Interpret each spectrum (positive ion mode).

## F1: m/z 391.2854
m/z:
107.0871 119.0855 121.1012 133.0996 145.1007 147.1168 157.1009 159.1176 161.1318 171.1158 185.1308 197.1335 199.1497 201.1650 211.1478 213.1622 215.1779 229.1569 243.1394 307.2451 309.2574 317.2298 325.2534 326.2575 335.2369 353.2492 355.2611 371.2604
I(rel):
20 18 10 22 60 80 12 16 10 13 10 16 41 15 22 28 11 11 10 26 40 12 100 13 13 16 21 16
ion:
- [C9H11+] [C9H13+] - [C11H13+] [C11H15+] [C12H13+] [C12H15+] [C12H17+] - - [C15H17+] - - [C16H19+] - - - - - [C23H33+ loss of CH6O4] - [C23H33O+ loss of CH6O3] - - - - -
Assignment: [M+H]+ of C24H38O4; best candidate, uncertain: 12-Ketolithocholic acid, CC(CCC(=O)O)C1CCC2C3CCC4CC(O)CCC4(C)C3CC(=O)C12C. Class: Steroids and steroid derivatives. Retention time: 4.0 min.
Candidates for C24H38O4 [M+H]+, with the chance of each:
  12-Ketolithocholic acid, CC(CCC(=O)O)C1CCC2C3CCC4CC(O)CCC4(C)C3CC(=O)C12C 0.51
  7beta-Hydroxy-12-oxo-5beta-cholan-24-oic Acid, CC(CCC(=O)O)C1CCC2C3C(O)CC4CCCCC4(C)C3CC(=O)C12C 0.04
  not listed 0.45

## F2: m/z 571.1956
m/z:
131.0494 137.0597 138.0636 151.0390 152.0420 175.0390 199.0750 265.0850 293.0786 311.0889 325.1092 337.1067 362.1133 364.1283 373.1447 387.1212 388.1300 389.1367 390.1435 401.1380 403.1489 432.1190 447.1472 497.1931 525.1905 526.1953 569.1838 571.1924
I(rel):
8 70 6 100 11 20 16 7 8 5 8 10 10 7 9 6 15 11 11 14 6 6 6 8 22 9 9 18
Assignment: Formula candidates: C32H28N4NaO5+ 0.12; C28H32ClN4O7+ 0.10. Neutral losses: CH2O2 to 525.1905. Fragments with one fitting formula: 137.0597 C8H9O2+. Retention time: 3.8 min.

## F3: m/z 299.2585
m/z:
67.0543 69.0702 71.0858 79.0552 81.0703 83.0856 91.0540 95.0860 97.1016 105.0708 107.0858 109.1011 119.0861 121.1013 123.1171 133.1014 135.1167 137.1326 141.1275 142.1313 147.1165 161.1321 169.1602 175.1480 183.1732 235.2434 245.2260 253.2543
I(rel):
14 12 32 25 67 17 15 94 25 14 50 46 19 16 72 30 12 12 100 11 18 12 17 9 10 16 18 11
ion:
[C5H7+] [C5H9+] [C5H11+] [C6H7+] [C6H9+] [C6H11+] [C7H7+] [C7H11+] [C7H13+] [C8H9+] [C8H11+] [C8H13+] [C9H11+] [C9H13+] [C9H15+] [C10H13+] [C10H15+] [C10H17+] [C9H17O+] - [C11H15+] [C12H17+] - - - - [C18H29+ loss of 3 H2O] -
Assignment: [M+H]+ of C18H34O3; best candidate, uncertain: 10-Oxooctadecanoic acid, CCCCCCCCC(=O)CCCCCCCCC(=O)O. Class: Fatty Acyls. Retention time: 5.8 min.
Candidates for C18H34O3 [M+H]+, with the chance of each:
  10-Oxooctadecanoic acid, CCCCCCCCC(=O)CCCCCCCCC(=O)O 0.65
  not listed 0.35

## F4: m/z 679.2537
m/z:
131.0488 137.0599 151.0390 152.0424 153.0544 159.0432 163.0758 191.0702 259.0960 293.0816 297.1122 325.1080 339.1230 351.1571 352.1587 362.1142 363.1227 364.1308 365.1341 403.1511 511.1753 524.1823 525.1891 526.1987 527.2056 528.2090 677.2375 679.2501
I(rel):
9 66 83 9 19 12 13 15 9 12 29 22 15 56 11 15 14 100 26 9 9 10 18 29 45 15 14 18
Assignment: Fragments with one fitting formula: 153.0544 C8H9O3+, 137.0599 C8H9O2+, 131.0488 C9H7O+. Retention time: 4.2 min.

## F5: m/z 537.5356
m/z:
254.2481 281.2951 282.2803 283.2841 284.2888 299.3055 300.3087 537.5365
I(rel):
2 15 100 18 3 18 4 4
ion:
- [C18H37N2+] [C18H36NO+] - - [C18H39N2O+] - [C34H69N2O2+ precursor]
Assignment: Tentatively N-[2-(hexadecanoylamino)ethyl]hexadecanamide, CCCCCCCCCCCCCCCC(=O)NCCNC(=O)CCCCCCCCCCCCCCC or a related isomer (C34H68N2O2, [M+H]+). Class: Fatty Acyls. Retention time: 7.9 min.
Candidates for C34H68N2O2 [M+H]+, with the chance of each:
  N-[2-(hexadecanoylamino)ethyl]hexadecanamide, CCCCCCCCCCCCCCCC(=O)NCCNC(=O)CCCCCCCCCCCCCCC 0.68
  not listed 0.32

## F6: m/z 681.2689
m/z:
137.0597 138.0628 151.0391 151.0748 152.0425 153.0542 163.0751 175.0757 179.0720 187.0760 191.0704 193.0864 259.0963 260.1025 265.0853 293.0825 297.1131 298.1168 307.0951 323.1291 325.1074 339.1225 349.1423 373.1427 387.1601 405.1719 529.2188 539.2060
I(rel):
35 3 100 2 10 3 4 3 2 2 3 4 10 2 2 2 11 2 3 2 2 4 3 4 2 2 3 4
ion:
[C8H9O2+] - [C8H7O3+] - - - - - - - - [C11H13O3+] [C15H15O4+] - - - [C18H17O4+] - - - - [C20H19O5+] - - - - - -
Assignment: [M+H]+ of C40H40O10; best candidate, uncertain: Ramonanin B, (rel)-, C=C1C(c2ccc(O)c(OC)c2)OC(c2ccc(O)c(OC)c2)C12CCC1=C(C2)C(c2ccc(O)c(OC)c2)OC1c1ccc(O)c(OC)c1. Retention time: 3.8 min.
Candidates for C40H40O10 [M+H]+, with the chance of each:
  Ramonanin B, (rel)-, C=C1C(c2ccc(O)c(OC)c2)OC(c2ccc(O)c(OC)c2)C12CCC1=C(C2)C(c2ccc(O)c(OC)c2)OC1c1ccc(O)c(OC)c1 0.69
  not listed 0.31

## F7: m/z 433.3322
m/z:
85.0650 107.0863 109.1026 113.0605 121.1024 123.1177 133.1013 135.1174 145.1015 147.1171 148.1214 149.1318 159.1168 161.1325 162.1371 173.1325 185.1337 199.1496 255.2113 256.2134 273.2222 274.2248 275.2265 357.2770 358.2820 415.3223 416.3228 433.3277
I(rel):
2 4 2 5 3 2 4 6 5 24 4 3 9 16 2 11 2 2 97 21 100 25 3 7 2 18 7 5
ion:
- [C8H11+] - [C6H9O2+] - - [C10H13+] [C10H15+] [C11H13+] [C11H15+] - - [C12H15+] [C12H17+] - [C13H17+] - - [C19H27+] - [C19H29O+] - - - - - - [C27H45O4+ precursor]
Assignment: Tentatively Barbourgenin, CC1C2C(CC3C4CCC5CC(O)CCC5(C)C4CCC32C)OC12CCC(CO)CO2 or a related isomer (C27H44O4, [M+H]+). Retention time: 5.3 min.

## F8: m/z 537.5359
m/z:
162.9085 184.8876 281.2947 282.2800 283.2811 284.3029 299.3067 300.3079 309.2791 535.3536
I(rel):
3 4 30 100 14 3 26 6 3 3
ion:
- - [C18H37N2+] [C18H36NO+] - - [C18H39N2O+] - - -
Assignment: Tentatively N-[2-(hexadecanoylamino)ethyl]hexadecanamide, CCCCCCCCCCCCCCCC(=O)NCCNC(=O)CCCCCCCCCCCCCCC or a related isomer (C34H68N2O2, [M+H]+). Class: Fatty Acyls. Retention time: 7.8 min.
Candidates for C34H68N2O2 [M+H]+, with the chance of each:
  N-[2-(hexadecanoylamino)ethyl]hexadecanamide, CCCCCCCCCCCCCCCC(=O)NCCNC(=O)CCCCCCCCCCCCCCC 0.68
  not listed 0.32

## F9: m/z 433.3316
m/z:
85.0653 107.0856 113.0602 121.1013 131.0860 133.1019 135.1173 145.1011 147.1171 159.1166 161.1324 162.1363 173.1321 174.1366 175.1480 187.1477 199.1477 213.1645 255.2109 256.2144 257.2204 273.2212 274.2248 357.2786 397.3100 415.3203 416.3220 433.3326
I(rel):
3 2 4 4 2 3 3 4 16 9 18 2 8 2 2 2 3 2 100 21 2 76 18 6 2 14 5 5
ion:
- - [C6H9O2+] - - - - [C11H13+] [C11H15+] [C12H15+] [C12H17+] - [C13H17+] - - - - - [C19H27+] - - [C19H29O+] - [C24H37O2+ loss of C3H8O2] - [C27H43O3+ loss of H2O] - [C27H45O4+ precursor]
Assignment: Tentatively Barbourgenin, CC1C2C(CC3C4CCC5CC(O)CCC5(C)C4CCC32C)OC12CCC(CO)CO2 or a related isomer (C27H44O4, [M+H]+). Retention time: 5.4 min.

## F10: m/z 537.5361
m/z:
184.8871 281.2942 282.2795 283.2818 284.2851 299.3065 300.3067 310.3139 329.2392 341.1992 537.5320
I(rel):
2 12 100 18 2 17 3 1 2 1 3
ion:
- - [C18H36NO+] - - [C18H39N2O+] - - - - [C34H69N2O2+ precursor]
Assignment: Tentatively N-[2-(hexadecanoylamino)ethyl]hexadecanamide, CCCCCCCCCCCCCCCC(=O)NCCNC(=O)CCCCCCCCCCCCCCC or a related isomer (C34H68N2O2, [M+H]+). Class: Fatty Acyls. Retention time: 7.8 min.
Candidates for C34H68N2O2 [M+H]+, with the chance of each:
  N-[2-(hexadecanoylamino)ethyl]hexadecanamide, CCCCCCCCCCCCCCCC(=O)NCCNC(=O)CCCCCCCCCCCCCCC 0.68
  not listed 0.32

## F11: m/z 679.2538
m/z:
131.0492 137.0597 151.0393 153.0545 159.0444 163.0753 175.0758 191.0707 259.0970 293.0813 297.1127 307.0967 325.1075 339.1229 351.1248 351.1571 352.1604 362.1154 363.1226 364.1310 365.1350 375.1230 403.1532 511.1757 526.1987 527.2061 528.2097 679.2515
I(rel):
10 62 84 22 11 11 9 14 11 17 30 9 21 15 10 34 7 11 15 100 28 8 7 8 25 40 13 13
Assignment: Formula candidates: C26H44N2NaO17+ 0.09. Fragments with one fitting formula: 153.0545 C8H9O3+, 137.0597 C8H9O2+. Retention time: 4.2 min.

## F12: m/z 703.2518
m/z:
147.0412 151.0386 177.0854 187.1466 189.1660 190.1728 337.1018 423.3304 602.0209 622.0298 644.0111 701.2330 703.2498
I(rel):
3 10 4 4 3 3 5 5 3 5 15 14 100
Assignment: Tentative composition C40H40NaO10+. Retention time: 3.7 min.

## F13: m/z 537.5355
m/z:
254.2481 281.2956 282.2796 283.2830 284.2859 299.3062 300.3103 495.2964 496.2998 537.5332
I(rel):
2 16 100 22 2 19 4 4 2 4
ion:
- [C18H37N2+] [C18H36NO+] - - [C18H39N2O+] - - - [C34H69N2O2+ precursor]
Assignment: Tentatively N-[2-(hexadecanoylamino)ethyl]hexadecanamide, CCCCCCCCCCCCCCCC(=O)NCCNC(=O)CCCCCCCCCCCCCCC or a related isomer (C34H68N2O2, [M+H]+). Class: Fatty Acyls. Retention time: 7.9 min.
Candidates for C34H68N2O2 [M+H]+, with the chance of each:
  N-[2-(hexadecanoylamino)ethyl]hexadecanamide, CCCCCCCCCCCCCCCC(=O)NCCNC(=O)CCCCCCCCCCCCCCC 0.68
  not listed 0.32

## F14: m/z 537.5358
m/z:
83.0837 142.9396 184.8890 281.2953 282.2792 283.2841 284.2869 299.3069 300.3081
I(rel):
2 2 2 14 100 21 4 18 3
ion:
- - - [C18H37N2+] [C18H36NO+] - - - -
Assignment: Tentatively N-[2-(hexadecanoylamino)ethyl]hexadecanamide, CCCCCCCCCCCCCCCC(=O)NCCNC(=O)CCCCCCCCCCCCCCC or a related isomer (C34H68N2O2, [M+H]+). Class: Fatty Acyls. Retention time: 7.8 min.
Candidates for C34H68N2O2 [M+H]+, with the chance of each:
  N-[2-(hexadecanoylamino)ethyl]hexadecanamide, CCCCCCCCCCCCCCCC(=O)NCCNC(=O)CCCCCCCCCCCCCCC 0.68
  not listed 0.32

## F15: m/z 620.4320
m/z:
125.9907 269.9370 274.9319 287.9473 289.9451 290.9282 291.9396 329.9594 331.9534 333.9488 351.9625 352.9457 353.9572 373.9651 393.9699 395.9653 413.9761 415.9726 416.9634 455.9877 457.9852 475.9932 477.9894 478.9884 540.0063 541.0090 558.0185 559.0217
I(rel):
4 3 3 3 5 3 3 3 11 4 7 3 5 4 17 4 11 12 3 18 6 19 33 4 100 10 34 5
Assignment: Tentative composition C39H58NO5+. Another ion of the same compound would help confirm this. Much of the strong signal is not assigned to this ion. Retention time: 6.8 min.

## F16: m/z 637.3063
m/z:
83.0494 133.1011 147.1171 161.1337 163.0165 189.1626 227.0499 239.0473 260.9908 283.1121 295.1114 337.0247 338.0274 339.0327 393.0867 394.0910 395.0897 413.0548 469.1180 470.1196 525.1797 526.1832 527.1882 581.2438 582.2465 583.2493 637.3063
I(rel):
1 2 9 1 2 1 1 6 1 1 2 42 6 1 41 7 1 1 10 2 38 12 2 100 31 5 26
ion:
- - [C11H15+] - - - - [C11H12O4P+] - - - [C11H15O8P2+] - - [C15H23O8P2+] - - - [C21H27O8P2+] - [C25H35O8P2+] - - [C29H43O8P2+ loss of C4H8] - - [C33H51O8P2+ precursor]
Assignment: Tentative composition C33H51O8P2+. Retention time: 6.8 min.
Candidates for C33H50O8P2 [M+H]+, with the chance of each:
  CC(C)(C)c1ccc(OP2(=O)OCC3(CO2)COP(=O)(Oc2ccc(C(C)(C)C)cc2C(C)(C)C)OC3)c(C(C)(C)C)c1 0.47
  not listed 0.53

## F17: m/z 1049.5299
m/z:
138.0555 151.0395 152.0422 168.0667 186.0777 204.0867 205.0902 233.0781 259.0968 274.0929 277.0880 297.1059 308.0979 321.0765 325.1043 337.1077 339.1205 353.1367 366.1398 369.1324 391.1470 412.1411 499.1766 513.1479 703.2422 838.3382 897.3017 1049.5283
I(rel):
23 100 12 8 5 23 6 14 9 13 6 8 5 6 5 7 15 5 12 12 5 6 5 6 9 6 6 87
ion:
- [C8H7O3+] - - - - - [C11H14NaO4+] [C15H15O4+] - - - - [C19H13O5+] [C17H18NaO5+] [C20H17O5+] [C18H20NaO5+] [C19H22NaO5+] [C29H18+•] [C21H21O6+] - - [C30H27O7+] - [C29H44NaO18+] - - [C52H82NaO20+ precursor]
Assignment: Ion C52H82NaO20+, likely [M+Na]+ of C52H82O20; structure open. Another ion of the same compound would help confirm this. Retention time: 3.8 min.

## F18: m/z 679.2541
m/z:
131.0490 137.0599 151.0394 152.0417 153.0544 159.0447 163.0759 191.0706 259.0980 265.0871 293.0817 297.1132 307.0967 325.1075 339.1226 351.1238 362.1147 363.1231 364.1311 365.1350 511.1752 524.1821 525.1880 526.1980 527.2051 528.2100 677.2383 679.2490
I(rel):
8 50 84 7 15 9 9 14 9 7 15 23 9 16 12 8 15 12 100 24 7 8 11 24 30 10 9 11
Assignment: Fragments with one fitting formula: 153.0544 C8H9O3+, 137.0599 C8H9O2+. Retention time: 4.2 min.

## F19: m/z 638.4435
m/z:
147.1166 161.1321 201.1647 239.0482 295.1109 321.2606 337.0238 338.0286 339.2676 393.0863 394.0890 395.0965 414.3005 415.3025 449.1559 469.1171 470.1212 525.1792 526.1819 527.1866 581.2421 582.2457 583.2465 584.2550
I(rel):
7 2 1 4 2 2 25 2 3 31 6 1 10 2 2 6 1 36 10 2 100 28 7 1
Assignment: Tentative composition C39H60NO6+. This scan alone may not settle the call. Much of the strong signal is not assigned to this ion. Retention time: 6.8 min.
